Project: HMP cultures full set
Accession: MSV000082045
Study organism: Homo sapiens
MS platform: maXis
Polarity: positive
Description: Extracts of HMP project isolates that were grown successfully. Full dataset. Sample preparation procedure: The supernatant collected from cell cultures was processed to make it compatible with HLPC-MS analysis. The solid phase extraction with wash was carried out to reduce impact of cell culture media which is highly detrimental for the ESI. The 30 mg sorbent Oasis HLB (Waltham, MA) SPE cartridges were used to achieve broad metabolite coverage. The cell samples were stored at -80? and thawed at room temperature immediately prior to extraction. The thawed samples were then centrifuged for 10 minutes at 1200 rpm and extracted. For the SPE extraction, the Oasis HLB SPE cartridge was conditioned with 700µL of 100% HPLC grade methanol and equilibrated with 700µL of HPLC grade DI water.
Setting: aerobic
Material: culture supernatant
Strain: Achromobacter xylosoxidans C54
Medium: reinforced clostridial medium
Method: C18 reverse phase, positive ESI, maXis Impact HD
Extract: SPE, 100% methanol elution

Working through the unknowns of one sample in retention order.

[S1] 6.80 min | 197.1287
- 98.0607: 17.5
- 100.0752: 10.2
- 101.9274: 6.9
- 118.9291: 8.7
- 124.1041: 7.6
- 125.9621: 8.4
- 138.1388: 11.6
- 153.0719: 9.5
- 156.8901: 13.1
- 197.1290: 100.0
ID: Best ion formula, uncertain: C10H17N2O2+.

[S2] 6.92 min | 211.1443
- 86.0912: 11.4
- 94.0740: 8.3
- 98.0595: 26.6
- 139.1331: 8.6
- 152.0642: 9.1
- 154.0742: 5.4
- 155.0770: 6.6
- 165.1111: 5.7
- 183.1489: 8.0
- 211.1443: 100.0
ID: [M+H]+ of C11H18N2O2; a weak lead is Cyclo(proline-leucine), CC(C)CC1NC(=O)C2CCCN2C1=O or something close to it.

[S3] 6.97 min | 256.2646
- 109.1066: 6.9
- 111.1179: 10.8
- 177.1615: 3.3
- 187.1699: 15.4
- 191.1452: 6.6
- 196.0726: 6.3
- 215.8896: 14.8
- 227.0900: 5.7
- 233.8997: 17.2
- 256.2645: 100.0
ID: Ion formula C16H34NO+; adduct and structure open. A better scan would help confirm this.

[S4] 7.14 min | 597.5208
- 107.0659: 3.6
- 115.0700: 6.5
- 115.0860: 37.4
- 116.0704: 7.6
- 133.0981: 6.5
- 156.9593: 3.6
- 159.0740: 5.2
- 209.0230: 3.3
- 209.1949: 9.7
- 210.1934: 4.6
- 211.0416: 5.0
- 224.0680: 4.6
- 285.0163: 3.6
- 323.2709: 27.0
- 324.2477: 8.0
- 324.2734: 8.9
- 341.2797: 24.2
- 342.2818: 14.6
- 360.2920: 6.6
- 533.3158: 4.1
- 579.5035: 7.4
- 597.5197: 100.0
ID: Best ion formula, uncertain: C35H69N2O5+. Class: Carboxylic acids and derivatives.
Assigned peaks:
115.0860 C5H11N2O+
116.0704 C5H10NO2+
133.0981 C5H13N2O2+
341.2797 C19H37N2O3+
597.5197 C35H69N2O5+ (precursor)
Structure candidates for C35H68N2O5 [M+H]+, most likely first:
CCCCCCCCCCCCCCCC(=O)OC(CCCCCC)CCCCCCC(=O)NC(CCCN)C(=O)O, p=0.38
5-amino-2-(9-undecanoyloxynonadecanoylamino)pentanoic acid, CCCCCCCCCCC(=O)OC(CCCCCCCCCC)CCCCCCCC(=O)NC(CCCN)C(=O)O, p=0.03
something else, p=0.59

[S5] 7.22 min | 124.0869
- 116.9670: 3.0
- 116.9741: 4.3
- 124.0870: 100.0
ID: Best ion formula, uncertain: C6H10N3+. A better scan would help confirm this.

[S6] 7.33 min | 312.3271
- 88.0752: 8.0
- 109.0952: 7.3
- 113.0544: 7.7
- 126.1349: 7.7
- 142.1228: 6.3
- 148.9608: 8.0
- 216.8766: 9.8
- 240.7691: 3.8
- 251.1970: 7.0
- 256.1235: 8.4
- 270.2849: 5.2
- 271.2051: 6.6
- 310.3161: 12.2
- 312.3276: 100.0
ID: Best ion formula, uncertain: C20H42NO+. A better scan would help confirm this.

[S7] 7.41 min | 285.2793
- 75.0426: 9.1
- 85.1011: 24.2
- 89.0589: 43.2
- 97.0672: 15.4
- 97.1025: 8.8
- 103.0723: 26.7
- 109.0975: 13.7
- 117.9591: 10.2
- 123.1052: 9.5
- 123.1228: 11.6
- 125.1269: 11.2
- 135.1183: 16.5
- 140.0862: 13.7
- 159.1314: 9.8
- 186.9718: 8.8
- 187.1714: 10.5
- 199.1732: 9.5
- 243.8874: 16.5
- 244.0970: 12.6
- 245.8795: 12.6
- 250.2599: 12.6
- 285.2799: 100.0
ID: Tentatively the lipid FA 18:0 (C18H36O2, [M+H]+).

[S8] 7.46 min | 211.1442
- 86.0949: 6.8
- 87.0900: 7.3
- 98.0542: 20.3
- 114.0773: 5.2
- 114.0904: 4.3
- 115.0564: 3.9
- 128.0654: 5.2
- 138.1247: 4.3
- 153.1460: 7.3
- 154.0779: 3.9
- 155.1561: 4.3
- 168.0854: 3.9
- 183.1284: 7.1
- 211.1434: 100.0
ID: Best ion formula, uncertain: C11H19N2O2+.

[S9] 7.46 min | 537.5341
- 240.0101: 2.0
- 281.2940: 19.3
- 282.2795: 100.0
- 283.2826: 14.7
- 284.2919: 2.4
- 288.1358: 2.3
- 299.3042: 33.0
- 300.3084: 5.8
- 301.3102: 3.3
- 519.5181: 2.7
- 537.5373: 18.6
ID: [M+H]+ of C34H68N2O2; a weak lead is N-[2-(hexadecanoylamino)ethyl]hexadecanamide, CCCCCCCCCCCCCCCC(=O)NCCNC(=O)CCCCCCCCCCCCCCC or something close to it. Class: Fatty Acyls. A better scan would help confirm this.
Assigned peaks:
281.2940 C18H37N2+
282.2795 C18H36NO+
299.3042 C18H39N2O+
537.5373 C34H69N2O2+ (precursor)
Structure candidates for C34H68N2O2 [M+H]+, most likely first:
N-[2-(hexadecanoylamino)ethyl]hexadecanamide, CCCCCCCCCCCCCCCC(=O)NCCNC(=O)CCCCCCCCCCCCCCC, p=0.63
something else, p=0.37

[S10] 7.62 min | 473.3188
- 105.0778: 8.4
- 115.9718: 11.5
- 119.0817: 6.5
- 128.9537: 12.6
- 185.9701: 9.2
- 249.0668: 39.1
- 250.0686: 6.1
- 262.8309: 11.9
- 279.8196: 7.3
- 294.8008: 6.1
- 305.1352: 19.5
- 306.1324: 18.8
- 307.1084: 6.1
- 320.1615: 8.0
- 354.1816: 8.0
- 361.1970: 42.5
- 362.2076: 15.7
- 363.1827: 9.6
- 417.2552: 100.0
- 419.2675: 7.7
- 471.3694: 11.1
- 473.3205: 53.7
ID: Ion formula C29H46O3P+; adduct and structure open. A better scan would help confirm this.

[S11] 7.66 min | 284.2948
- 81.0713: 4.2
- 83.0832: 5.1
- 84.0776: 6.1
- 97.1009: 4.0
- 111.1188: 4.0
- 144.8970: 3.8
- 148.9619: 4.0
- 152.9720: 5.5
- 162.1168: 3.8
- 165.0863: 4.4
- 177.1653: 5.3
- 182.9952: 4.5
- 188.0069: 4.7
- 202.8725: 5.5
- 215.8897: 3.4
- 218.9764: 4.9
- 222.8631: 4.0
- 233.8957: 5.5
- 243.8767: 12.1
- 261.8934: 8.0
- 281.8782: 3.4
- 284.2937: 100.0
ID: Best ion formula, uncertain: C18H38NO+.

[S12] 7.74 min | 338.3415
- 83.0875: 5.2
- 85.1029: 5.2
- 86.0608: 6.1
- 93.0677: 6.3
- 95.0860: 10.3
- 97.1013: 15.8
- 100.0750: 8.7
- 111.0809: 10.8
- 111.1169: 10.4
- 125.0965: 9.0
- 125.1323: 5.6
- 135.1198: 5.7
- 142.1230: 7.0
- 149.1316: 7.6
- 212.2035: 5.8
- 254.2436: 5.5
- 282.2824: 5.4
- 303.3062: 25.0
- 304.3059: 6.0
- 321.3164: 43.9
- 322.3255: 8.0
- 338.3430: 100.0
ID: Tentatively the lipid FA 22:1 amide (C22H43NO, [M+H]+).
Assigned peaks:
86.0608 C4H8NO+
95.0860 C7H11+
97.1013 C7H13+
100.0750 C5H10NO+
111.0809 C7H11O+
111.1169 C8H15+
125.0965 C8H13O+
125.1323 C9H17+
142.1230 C8H16NO+
149.1316 C11H17+
303.3062 C22H39+ loss of H2O + NH3
321.3164 C22H41O+ loss of NH3
338.3430 C22H44NO+ (precursor)

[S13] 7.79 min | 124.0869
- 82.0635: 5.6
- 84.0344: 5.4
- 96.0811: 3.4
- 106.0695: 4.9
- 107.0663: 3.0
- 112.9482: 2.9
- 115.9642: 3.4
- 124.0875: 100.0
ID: C6H10N3+; most likely C6H9N3 as [M+H]+. No structure assigned.

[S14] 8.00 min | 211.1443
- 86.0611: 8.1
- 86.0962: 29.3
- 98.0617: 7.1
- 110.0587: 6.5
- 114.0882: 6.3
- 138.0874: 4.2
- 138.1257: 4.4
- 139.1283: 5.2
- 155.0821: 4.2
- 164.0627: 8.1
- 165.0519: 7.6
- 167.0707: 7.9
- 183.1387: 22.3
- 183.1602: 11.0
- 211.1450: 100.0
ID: C11H19N2O2+; most likely C11H18N2O2 as [M+H]+. No structure assigned.

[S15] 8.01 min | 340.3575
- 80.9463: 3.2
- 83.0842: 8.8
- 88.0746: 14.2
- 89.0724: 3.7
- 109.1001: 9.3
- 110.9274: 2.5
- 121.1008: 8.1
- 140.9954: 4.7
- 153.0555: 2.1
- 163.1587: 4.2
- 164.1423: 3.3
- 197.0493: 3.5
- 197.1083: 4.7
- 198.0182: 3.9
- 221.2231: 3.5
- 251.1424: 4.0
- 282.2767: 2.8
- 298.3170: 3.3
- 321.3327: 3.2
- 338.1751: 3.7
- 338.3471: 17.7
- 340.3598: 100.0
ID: Best ion formula, uncertain: C22H46NO+. A better scan would help confirm this.

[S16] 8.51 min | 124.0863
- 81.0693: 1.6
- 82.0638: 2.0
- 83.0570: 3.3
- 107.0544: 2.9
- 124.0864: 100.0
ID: Ion formula C6H10N3+; adduct and structure open.

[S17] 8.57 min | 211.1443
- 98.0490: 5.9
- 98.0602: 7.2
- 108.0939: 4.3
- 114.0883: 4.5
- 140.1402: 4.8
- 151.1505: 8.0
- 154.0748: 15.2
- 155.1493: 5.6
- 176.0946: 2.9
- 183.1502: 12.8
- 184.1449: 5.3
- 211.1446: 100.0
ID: Ion formula C11H19N2O2+; adduct and structure open.

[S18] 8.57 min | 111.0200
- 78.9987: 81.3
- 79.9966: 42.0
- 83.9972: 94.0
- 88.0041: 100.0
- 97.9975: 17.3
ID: Best ion formula, uncertain: C2H8O3P+. A better scan would help confirm this. Some main peaks are unassigned, so the spectrum may be mixed.

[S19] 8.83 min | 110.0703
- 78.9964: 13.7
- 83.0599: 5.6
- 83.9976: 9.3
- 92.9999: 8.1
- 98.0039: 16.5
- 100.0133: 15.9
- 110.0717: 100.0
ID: Ion formula C5H8N3+; adduct and structure open. A better scan would help confirm this.

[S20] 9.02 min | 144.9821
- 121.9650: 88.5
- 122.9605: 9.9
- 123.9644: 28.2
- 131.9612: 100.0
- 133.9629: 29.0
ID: Best ion formula, uncertain: C2H7ClO3P+. Some main peaks are unassigned, so the spectrum may be mixed.

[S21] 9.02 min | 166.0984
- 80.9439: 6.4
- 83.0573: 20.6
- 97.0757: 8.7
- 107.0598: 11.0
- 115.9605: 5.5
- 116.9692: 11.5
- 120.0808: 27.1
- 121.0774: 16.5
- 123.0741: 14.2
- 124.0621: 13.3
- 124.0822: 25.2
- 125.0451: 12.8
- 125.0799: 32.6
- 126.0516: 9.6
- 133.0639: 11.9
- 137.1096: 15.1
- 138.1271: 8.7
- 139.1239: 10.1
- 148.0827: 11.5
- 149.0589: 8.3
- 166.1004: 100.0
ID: Neutral losses: CH3NO to 121.0774. Low-mass fragments fit 120.0808 C8H10N+, 107.0598 C6H7N2+, 97.0757 C5H9N2+.

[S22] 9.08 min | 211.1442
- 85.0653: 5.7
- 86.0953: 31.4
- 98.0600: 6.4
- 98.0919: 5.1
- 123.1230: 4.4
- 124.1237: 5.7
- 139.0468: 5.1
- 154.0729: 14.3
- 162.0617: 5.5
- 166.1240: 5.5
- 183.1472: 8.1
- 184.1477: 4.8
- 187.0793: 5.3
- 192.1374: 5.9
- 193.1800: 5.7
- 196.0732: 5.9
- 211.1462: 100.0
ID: Low-mass fragments fit 86.0953 C5H12N+, 85.0653 C5H9O+. Ranked ion formulas (unconfirmed): C11H19N2O2+ (score 0.27, explains 39%).
